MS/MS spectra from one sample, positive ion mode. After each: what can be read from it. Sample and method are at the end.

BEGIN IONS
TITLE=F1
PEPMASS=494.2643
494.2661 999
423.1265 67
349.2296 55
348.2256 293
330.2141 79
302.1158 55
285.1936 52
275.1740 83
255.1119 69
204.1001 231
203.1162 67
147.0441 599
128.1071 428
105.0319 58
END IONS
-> Best ion formula, uncertain: C28H36N3O5+. (p = 0.57). RT 2.9 min.
Assigned peaks: 494.2661: C28H36N3O5+ (precursor) | 275.1740: C16H23N2O2+ | 255.1119: C15H15N2O2+ | 147.0441: C9H7O2+ | 128.1071: C7H14NO+

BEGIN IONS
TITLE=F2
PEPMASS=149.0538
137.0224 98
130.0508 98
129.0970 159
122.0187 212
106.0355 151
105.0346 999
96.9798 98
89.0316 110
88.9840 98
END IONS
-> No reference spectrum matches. Formula: undetermined. Mass differences fit C2H4O2 to 89.0316. RT 3.1 min.

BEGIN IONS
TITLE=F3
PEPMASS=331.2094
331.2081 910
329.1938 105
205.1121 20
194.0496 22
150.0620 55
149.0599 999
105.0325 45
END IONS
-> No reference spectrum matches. Formula: undetermined. RT 3.1 min.

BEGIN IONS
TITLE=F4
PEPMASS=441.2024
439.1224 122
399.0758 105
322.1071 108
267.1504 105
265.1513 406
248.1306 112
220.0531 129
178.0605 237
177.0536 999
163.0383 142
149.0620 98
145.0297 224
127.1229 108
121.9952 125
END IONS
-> [M+H]+ of C24H28N2O6; probably Diferuloyl putrescine, COc1cc(C=CC(=O)NCCCCNC(=O)C=Cc2ccc(O)c(OC)c2)ccc1O or a near isomer. (p = 0.74). RT 3.3 min.
Assigned peaks: 322.1071: C19H16NO4+ (loss of C5H13NO2) | 267.1504: C17H19N2O+ (loss of C7H10O5) | 248.1306: C17H16N2+• | 220.0531: C15H8O2+• | 177.0536: C10H9O3+ | 163.0383: C9H7O3+ | 127.1229: C7H15N2+
Chance of each structure for C24H28N2O6 [M+H]+: Diferuloyl putrescine, COc1cc(C=CC(=O)NCCCCNC(=O)C=Cc2ccc(O)c(OC)c2)ccc1O: 0.45 | COc1ccc(C=CC(=O)NCCCCNC(=O)C=Cc2ccc(OC)c(O)c2)cc1O: 0.11 | something else: 0.44

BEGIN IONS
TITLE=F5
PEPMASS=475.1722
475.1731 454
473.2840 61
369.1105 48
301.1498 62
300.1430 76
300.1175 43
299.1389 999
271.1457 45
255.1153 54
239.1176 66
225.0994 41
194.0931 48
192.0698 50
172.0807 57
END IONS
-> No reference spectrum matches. Formula: undetermined. Mass differences fit C6H8O6 to 299.1389. RT 3.4 min.

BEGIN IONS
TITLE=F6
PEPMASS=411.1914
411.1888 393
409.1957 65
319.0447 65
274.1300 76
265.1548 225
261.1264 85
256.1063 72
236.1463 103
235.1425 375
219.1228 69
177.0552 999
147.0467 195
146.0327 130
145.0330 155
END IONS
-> C23H27N2O5+; most likely C23H26N2O5 as [M+H]+. No structure assigned. (p = 0.80). RT 3.4 min.
Assigned peaks: 411.1888: C23H27N2O5+ (precursor) | 265.1548: C14H21N2O3+ (loss of C9H6O2) | 261.1264: C19H17O+ (loss of C4H10N2O4) | 219.1228: C10H19O5+ (loss of C13H8N2) | 177.0552: C10H9O3+
Chance of each structure for C23H26N2O5 [M+H]+: COc1cc(C=CC(=O)NCCCCNC(=O)C=Cc2ccc(O)cc2)ccc1O: 0.39 | Coumaroyl feruloylputrescine, COc1cc(C=CC(=O)N(CCCCN)C(=O)C=Cc2ccc(O)cc2)ccc1O: 0.05 | something else: 0.56

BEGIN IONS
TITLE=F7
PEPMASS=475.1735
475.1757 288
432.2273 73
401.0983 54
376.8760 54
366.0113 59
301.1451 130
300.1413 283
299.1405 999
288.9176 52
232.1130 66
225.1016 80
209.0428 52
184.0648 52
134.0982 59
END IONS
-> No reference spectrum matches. Formula: undetermined. Mass differences fit C6H8O6 to 299.1405. RT 3.4 min.

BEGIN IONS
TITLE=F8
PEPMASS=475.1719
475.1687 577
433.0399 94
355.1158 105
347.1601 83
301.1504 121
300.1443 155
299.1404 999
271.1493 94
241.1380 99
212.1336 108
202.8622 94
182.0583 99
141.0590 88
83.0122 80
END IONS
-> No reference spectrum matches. Formula: undetermined. Mass differences fit C6H8O6 to 299.1404. Small ions: 83.0122 C4H3O2+. RT 3.5 min.

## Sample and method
Species: Homo sapiens
Instrument: impact
Time: day 0
Extract: ethanol-water (9:1)
Method: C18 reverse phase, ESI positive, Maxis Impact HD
Clinical group: healthy
Material: feces
Study: Malawi Legume Study
Keywords: Stool, metabolomics
